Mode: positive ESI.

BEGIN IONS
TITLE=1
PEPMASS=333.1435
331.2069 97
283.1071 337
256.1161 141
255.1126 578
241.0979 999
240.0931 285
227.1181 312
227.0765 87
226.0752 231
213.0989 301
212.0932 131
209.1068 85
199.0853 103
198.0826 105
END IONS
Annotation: Ion C17H21N2O5+, likely [M+H]+ of C17H20N2O5; structure open. Retention 234 s.
Peak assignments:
  199.0853 C12H11N2O+
  209.1068 C14H13N2+
  212.0932 C13H12N2O+•
  213.0989 C10H15NO4+•
  227.1181 C14H15N2O+
  255.1126 C15H15N2O2+ (C2H6O3 lost)
  283.1071 C16H15N2O3+ (CH6O2 lost)

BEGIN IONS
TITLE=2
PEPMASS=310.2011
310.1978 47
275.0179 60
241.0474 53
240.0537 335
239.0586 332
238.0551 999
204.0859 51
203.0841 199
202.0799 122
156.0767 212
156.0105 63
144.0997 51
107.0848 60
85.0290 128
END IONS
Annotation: The ion is C17H28NO4+. A better scan would help confirm this. Much of the strong signal is not assigned to this ion. Retention 235 s.

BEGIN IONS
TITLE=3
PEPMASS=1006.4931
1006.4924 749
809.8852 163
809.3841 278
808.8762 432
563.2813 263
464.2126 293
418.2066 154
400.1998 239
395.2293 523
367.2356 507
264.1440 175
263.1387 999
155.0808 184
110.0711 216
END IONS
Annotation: No confident formula. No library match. Retention 238 s.

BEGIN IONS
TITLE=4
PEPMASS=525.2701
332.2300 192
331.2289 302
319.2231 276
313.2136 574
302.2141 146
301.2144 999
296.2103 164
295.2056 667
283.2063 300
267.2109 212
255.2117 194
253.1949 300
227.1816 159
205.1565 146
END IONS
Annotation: Ion formula probably C27H41O10+. A better scan would help confirm this. Retention 243 s.
Peak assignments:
  253.1949 C19H25+
  267.2109 C20H27+
  295.2056 C21H27O+
  301.2144 C20H29O2+
  313.2136 C21H29O2+
Structure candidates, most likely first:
  CC12CC(=O)C3C(CCC4CC(OC5OC(C(=O)O)C(O)C(O)C5O)CCC43C)C1CCC2C(=O)CO as [M+H]+: 0.11
  Cortolone-3-glucuronide, CC12CC(OC3OC(C(=O)O)C(O)C(O)C3O)CCC1CCC1C2C(=O)CC2(C)C1CCC2(O)C(O)CO as [M+H-H2O]+: 0.07
  CC12CC(=O)C3C(CCC4CC(O)CCC43C)C1CCC2C(=O)COC1OC(C(=O)O)C(O)C(O)C1O as [M+H]+: 0.06
  something else: 0.76

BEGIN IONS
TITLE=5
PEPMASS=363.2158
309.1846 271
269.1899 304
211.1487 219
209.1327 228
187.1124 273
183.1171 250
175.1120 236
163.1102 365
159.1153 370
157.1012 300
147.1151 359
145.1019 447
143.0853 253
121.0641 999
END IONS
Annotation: The ion is C21H31O5+. A better scan would help confirm this. Retention 246 s.

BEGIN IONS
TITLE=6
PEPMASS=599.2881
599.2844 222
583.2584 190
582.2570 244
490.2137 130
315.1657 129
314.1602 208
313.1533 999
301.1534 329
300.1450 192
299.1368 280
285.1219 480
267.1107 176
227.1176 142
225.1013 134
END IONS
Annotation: [M+H]+ of C34H38N4O6; a weak lead is C=CC1=C(C)C(=Cc2[nH]c(Cc3[nH]c(C=C4NC(=O)C(C)=C4C=C)c(C)c3CCC(=O)O)c(CCC(=O)OC)c2C)NC1=O or something close to it. Retention 255 s.
Peak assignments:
  225.1013 C14H13N2O+
  227.1176 C14H15N2O+
  267.1107 C16H15N2O2+
  285.1219 C16H17N2O3+
  299.1368 C17H19N2O3+
  300.1450 C17H20N2O3+•
  301.1534 C17H21N2O3+
  313.1533 C18H21N2O3+
  314.1602 C15H24NO6+
  315.1657 C13H23N4O5+
  582.2570 C34H36N3O6+ (NH3 lost)
  599.2844 C34H39N4O6+ precursor
Structure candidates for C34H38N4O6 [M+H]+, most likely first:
  C=CC1=C(C)C(=Cc2[nH]c(Cc3[nH]c(C=C4NC(=O)C(C)=C4C=C)c(C)c3CCC(=O)O)c(CCC(=O)OC)c2C)NC1=O: 0.06
  C=CC1=C(C)C(=O)NC1=Cc1[nH]c(Cc2[nH]c(C=C3NC(=O)C(C)=C3C=C)c(C)c2CCC(=O)OC)c(CCC(=O)O)c1C: 0.04
  something else: 0.90

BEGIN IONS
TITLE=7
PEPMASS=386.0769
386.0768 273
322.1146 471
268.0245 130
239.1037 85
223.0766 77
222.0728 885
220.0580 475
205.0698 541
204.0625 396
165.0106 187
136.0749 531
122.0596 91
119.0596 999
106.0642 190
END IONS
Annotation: [M+H]+ of C16H14F3N3O3S, probably Cc1c(OCC(F)(F)F)ccnc1CS(=O)(=O)c1nc2ccccc2[nH]1. Retention 265 s.
Peak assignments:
  106.0642 C7H8N+
  119.0596 C7H7N2+ (*c1nc2ccccc2[nH]1)
  122.0596 C7H8NO+
  136.0749 C8H10NO+
  204.0625 C9H9F3NO+ (*Cc1nccc(OCC(F)(F)F)c1C)
  239.1037 C14H14F3+
  268.0245 C9H9F3NO3S+ (*S(=O)(=O)Cc1nccc(OCC(F)(F)F)c1C)
  322.1146 C16H15F3N3O+ (O2S lost)
  386.0768 C16H15F3N3O3S+ precursor
Structure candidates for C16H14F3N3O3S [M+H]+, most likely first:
  Cc1c(OCC(F)(F)F)ccnc1CS(=O)(=O)c1nc2ccccc2[nH]1: 0.85
  Cc1c(OCC(F)(F)F)cc[n+]([O-])c1CS(=O)c1nc2ccccc2[nH]1: 0.06
  something else: 0.09

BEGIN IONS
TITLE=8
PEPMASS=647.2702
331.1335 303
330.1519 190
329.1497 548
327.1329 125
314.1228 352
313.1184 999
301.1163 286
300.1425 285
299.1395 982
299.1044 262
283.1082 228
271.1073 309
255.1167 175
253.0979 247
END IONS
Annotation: No confident formula. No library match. Retention 269 s.

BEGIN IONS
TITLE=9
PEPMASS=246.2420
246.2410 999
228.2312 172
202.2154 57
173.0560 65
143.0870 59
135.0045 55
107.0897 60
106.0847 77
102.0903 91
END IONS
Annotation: The ion is C14H32NO2+. A better scan would help confirm this. Retention 271 s.
Peak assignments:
  202.2154 C12H28NO+ (C2H4O lost)
  228.2312 C14H30NO+ (H2O lost)
  246.2410 C14H32NO2+ precursor

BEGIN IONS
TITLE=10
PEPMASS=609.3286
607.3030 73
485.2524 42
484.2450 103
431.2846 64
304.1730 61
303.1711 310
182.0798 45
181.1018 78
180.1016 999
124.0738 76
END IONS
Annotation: Ion C33H45N4O7+, likely [M+H]+ of C33H44N4O7; structure open. Retention 271 s.
Peak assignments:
  180.1016 C10H14NO2+
  182.0798 C9H12NO3+
  303.1711 C20H21N3+•
  485.2524 C28H37O7+
Structure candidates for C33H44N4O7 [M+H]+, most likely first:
  CCC1=C(C)C(Cc2[nH]c(Cc3[nH]c(CC4NC(=O)C(C)=C4CCO)c(C)c3CCC(=O)O)c(CCC(=O)O)c2C)NC1=O: 0.30
  CC=C1C(=O)NC(Cc2[nH]c(Cc3[nH]c(=CC4NC(=O)C(C)C4CC)c(=CO)c3CCC(=O)O)c(CCC(=O)O)c2C)C1C: 0.04
  CCC1C(=O)NC(Cc2[nH]c(Cc3[nH]c(C=C4NC(=O)C(C)C4CC)c(C)c3CCC(=O)O)c(CCC(=O)O)c2C)C1=CO: 0.04
  something else: 0.62

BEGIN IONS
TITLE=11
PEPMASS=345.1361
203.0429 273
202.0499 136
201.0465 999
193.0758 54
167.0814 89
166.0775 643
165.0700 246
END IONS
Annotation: [M+H]+ of C19H21ClN2O2, probably De(carboxymethoxy) cetirizine acetic acid, O=C(O)CN1CCN(C(c2ccccc2)c2ccc(Cl)cc2)CC1. Retention 272 s.
Peak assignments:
  165.0700 C13H9+
  166.0775 C13H10+•
  193.0758 C13H9N2+
  201.0465 C13H10Cl+ (*C(c1ccccc1)c1ccc(Cl)cc1)
Structure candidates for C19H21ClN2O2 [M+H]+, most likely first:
  De(carboxymethoxy) cetirizine acetic acid, O=C(O)CN1CCN(C(c2ccccc2)c2ccc(Cl)cc2)CC1: 0.78
  something else: 0.22

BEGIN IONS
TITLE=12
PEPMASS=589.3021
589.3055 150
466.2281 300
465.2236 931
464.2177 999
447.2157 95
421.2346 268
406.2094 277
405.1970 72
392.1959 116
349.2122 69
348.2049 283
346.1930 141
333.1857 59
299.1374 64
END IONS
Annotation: Ion C33H41N4O6+, likely [M+H]+ of C33H40N4O6; structure open. Retention 277 s.
Peak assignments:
  299.1374 C17H19N2O3+
  346.1930 C24H26O2+•
  348.2049 C22H26N3O+
  349.2122 C19H29N2O4+
  392.1959 C23H26N3O3+
  406.2094 C24H28N3O3+
  447.2157 C28H31O5+
  464.2177 C26H30N3O5+
  589.3055 C33H41N4O6+ precursor
Structure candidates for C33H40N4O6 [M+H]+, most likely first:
  CC=C1C(=CC2=NC(=Cc3[nH]c(CC4NC(=O)C(CC)=C4C)c(C)c3CCC(=O)O)C(CCC(=O)O)=C2C)NC(=O)C1C (in silico): 0.13
  something else: 0.87

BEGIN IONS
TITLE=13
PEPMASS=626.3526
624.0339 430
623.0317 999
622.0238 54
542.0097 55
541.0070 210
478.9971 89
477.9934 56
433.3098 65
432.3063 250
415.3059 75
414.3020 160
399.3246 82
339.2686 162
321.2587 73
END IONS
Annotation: The ion is C32H52NO11+. Much of the strong signal is not assigned to this ion. Retention 289 s.

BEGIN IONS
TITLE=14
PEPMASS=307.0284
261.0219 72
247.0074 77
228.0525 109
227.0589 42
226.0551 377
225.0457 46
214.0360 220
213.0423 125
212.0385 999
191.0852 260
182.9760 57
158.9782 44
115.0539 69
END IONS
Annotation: Ion C16H13Cl2O2+, likely [M+H]+ of C16H12Cl2O2; structure open. Retention 301 s.
Peak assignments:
  115.0539 C9H7+
  182.9760 C9H5Cl2+
  191.0852 C15H11+
  212.0385 C14H9Cl+•
  225.0457 C15H10Cl+ (CH3ClO2 lost)
  247.0074 C14H9Cl2+ (C2H4O2 lost)
  261.0219 C15H11Cl2+ (CH2O2 lost)

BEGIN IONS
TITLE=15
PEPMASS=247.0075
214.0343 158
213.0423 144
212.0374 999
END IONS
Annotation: Ion formula probably C14H9Cl2+. Retention 301 s.
Peak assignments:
  212.0374 C14H9Cl+•

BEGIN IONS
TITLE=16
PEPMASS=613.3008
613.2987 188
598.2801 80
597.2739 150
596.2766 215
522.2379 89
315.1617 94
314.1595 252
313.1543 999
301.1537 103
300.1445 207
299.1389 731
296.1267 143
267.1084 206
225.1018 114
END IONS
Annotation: Ion C35H41N4O6+, likely [M+H]+ of C35H40N4O6; structure open. Retention 304 s.
Peak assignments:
  225.1018 C14H13N2O+
  267.1084 C11H15N4O4+
  296.1267 C18H18NO3+
  299.1389 C17H19N2O3+
  301.1537 C17H21N2O3+
  313.1543 C18H21N2O3+
  522.2379 C32H32N3O4+ (C3H9NO2 lost)
  596.2766 C35H38N3O6+ (NH3 lost)
  613.2987 C35H41N4O6+ precursor
Structure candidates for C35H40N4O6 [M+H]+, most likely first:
  C=CC1=C(C)C(=Cc2[nH]c(Cc3[nH]c(C=C4NC(=O)C(C)=C4C=C)c(C)c3CCC(=O)OC)c(CCC(=O)OC)c2C)NC1=O: 0.37
  C=CC1=C(C)C(=O)NC1=Cc1[nH]c(Cc2[nH]c(C=C3NC(=O)C(C)=C3C=C)c(C)c2CCC(=O)OC)c(CCC(=O)OC)c1C: 0.07
  something else: 0.56

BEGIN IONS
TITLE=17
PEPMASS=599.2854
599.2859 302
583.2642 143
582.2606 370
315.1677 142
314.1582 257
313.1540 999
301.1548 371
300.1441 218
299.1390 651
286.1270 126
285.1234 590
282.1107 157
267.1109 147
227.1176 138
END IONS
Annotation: [M+H]+ of C34H38N4O6; a weak lead is C=CC1=C(C)C(=Cc2[nH]c(Cc3[nH]c(C=C4NC(=O)C(C)=C4C=C)c(C)c3CCC(=O)O)c(CCC(=O)OC)c2C)NC1=O or something close to it. Retention 306 s.
Peak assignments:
  227.1176 C14H15N2O+
  267.1109 C16H15N2O2+
  282.1107 C17H16NO3+
  285.1234 C16H17N2O3+
  299.1390 C17H19N2O3+
  301.1548 C17H21N2O3+
  313.1540 C18H21N2O3+
  315.1677 C15H25NO6+•
  582.2606 C34H36N3O6+ (NH3 lost)
  599.2859 C34H39N4O6+ precursor
Structure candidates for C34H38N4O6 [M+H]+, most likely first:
  C=CC1=C(C)C(=Cc2[nH]c(Cc3[nH]c(C=C4NC(=O)C(C)=C4C=C)c(C)c3CCC(=O)O)c(CCC(=O)OC)c2C)NC1=O: 0.10
  C=CC1=C(C)C(=O)NC1=Cc1[nH]c(Cc2[nH]c(C=C3NC(=O)C(C)=C3C=C)c(C)c2CCC(=O)OC)c(CCC(=O)O)c1C: 0.04
  something else: 0.86

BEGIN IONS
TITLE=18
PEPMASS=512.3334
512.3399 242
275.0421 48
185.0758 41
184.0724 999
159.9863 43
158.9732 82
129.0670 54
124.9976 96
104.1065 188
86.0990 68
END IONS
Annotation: A weak lead: LPC 16:0;O, C24H50NO8P, [M+H]+. A better scan would help confirm this. Retention 306 s.
Peak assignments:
  104.1065 C5H14NO+
  184.0724 C5H15NO4P+

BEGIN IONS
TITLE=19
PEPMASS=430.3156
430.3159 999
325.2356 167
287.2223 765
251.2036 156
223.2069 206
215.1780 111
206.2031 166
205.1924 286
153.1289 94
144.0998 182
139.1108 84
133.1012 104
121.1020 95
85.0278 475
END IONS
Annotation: The ion is C23H44NO6+. A better scan would help confirm this. Retention 311 s.

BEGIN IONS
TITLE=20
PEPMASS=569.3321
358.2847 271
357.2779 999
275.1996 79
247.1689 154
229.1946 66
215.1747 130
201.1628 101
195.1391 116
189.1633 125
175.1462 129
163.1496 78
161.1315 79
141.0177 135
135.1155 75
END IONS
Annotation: [M+H]+ of C30H48O10; probably CC(CCC(=O)O)C1CCC2C3C(O)CC4CC(OC5OC(C(=O)O)C(O)C(O)C5O)CCC4(C)C3CCC12C or a near isomer. Class: Steroids and steroid derivatives. Retention 313 s.
Peak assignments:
  135.1155 C10H15+
  141.0177 C6H5O4+
  161.1315 C12H17+
  189.1633 C14H21+
  201.1628 C15H21+
  229.1946 C17H25+
  247.1689 C16H23O2+
  275.1996 C18H27O2+
  357.2779 C24H37O2+
  358.2847 C24H38O2+•

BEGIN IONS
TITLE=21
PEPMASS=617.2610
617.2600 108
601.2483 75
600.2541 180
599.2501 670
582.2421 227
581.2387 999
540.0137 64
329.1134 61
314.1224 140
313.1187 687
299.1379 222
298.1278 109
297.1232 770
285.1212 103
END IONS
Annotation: Ion formula probably C33H37N4O8+. A better scan would help confirm this. Retention 313 s.
Peak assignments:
  285.1212 C16H17N2O3+
  297.1232 C17H17N2O3+
  299.1379 C17H19N2O3+
  313.1187 C17H17N2O4+
  329.1134 C17H17N2O5+
  581.2387 C33H33N4O6+ (2 H2O lost)
  599.2501 C33H35N4O7+ (H2O lost)
  617.2600 C33H37N4O8+ precursor

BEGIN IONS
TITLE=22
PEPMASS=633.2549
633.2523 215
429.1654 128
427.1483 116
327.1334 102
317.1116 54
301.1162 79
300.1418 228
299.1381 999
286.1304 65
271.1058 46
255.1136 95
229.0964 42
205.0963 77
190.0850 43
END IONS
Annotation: Ion formula probably C33H37N4O9+. Retention 314 s.
Peak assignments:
  190.0850 C11H12NO2+
  205.0963 C11H13N2O2+
  229.0964 C13H13N2O2+
  271.1058 C15H15N2O3+
  299.1381 C17H19N2O3+
  301.1162 C16H17N2O4+
  317.1116 C16H17N2O5+
  327.1334 C18H19N2O4+
  427.1483 C22H23N2O7+
  429.1654 C22H25N2O7+
  633.2523 C33H37N4O9+ precursor

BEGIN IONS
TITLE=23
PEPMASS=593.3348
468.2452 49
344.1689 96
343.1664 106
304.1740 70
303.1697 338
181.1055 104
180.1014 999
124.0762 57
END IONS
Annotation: Tentatively Urobilinogen, CCC1=C(C)C(Cc2[nH]c(Cc3[nH]c(CC4NC(=O)C(C)=C4CC)c(C)c3CCC(=O)O)c(CCC(=O)O)c2C)NC1=O (C33H44N4O6, [M+H]+). Retention 319 s.
Peak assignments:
  124.0762 C7H10NO+
  180.1014 C10H14NO2+
  303.1697 C17H23N2O3+
Structure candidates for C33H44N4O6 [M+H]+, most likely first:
  Urobilinogen, CCC1=C(C)C(Cc2[nH]c(Cc3[nH]c(CC4NC(=O)C(C)=C4CC)c(C)c3CCC(=O)O)c(CCC(=O)O)c2C)NC1=O: 0.69
  CCC1=C(C)C(Cc2[nH]c(Cc3[nH]c(CC4NC(=O)C(CC)=C4C)c(C)c3CCC(=O)O)c(CCC(=O)O)c2C)NC1=O: 0.06
  something else: 0.25

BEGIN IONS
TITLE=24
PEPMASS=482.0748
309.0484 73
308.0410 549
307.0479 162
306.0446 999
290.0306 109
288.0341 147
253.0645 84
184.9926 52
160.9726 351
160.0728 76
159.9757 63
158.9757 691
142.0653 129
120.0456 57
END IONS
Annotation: Precursor loses C6H8O6 to 306.0446. By mass alone: 142.0653 C10H8N+. No confident formula. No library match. Retention 320 s.

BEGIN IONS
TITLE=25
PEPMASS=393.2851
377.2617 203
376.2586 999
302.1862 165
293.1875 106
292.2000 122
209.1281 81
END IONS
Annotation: Tentatively CC(C)(C)C(=O)Nc1cc(NC(=O)C(C)(C)C)cc(NC(=O)C(C)(C)C)c1 (C21H33N3O3, [M+NH4]+). Retention 329 s.
Peak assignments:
  209.1281 C11H17N2O2+
  292.2000 C16H26N3O2+
  293.1875 C19H23N3+•
  302.1862 C19H26O3+•
  376.2586 C21H34N3O3+ (NH3 lost)
Structure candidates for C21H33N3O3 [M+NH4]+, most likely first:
  CC(C)(C)C(=O)Nc1cc(NC(=O)C(C)(C)C)cc(NC(=O)C(C)(C)C)c1: 0.67
  N-[3,5-bis(2-methylbutanoylamino)phenyl]-2-methylbutanamide, CCC(C)C(=O)Nc1cc(NC(=O)C(C)CC)cc(NC(=O)C(C)CC)c1: 0.05
  something else: 0.28

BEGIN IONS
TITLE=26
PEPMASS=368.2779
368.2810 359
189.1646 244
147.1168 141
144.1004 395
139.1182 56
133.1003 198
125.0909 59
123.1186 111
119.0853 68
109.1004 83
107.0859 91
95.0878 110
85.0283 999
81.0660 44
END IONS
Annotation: The ion is C21H38NO4+. Class: Fatty Acyls. A better scan would help confirm this. Retention 330 s.
Peak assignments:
  85.0283 C4H5O2+
  107.0859 C8H11+
  109.1004 C8H13+
  119.0853 C9H11+
  133.1003 C10H13+
  147.1168 C11H15+
  368.2810 C21H38NO4+ precursor

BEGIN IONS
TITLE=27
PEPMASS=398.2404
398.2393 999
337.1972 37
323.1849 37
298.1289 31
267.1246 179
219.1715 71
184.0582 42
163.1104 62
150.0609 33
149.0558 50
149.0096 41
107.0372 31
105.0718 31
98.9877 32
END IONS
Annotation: The ion is C21H33N3NaO3+. This ion alone may not settle the call. Retention 331 s.

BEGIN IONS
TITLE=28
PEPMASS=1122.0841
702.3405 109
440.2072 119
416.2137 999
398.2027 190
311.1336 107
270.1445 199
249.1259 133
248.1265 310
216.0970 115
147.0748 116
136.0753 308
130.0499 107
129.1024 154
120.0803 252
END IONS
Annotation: By mass alone: 136.0753 C8H10NO+, 130.0499 C5H8NO3+, 129.1024 C6H13N2O+, 120.0803 C8H10N+. No confident formula. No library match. Retention 332 s.

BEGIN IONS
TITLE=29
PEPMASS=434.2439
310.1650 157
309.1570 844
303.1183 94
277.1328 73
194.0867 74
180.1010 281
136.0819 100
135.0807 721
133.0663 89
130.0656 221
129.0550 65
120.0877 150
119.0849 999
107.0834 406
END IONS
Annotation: By mass alone: 135.0807 C9H11O+, 130.0656 C9H8N+, 129.0550 C6H9O3+, 119.0849 C9H11+. No confident formula. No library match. Retention 342 s.

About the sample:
Source: Homo sapiens
Instrument: maXis
Study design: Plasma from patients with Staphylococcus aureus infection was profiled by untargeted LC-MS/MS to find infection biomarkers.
Material: plasma
Dataset: S aureus infection biomarkers
Keywords: GNPS, Metabolomics, plasma, human
MassIVE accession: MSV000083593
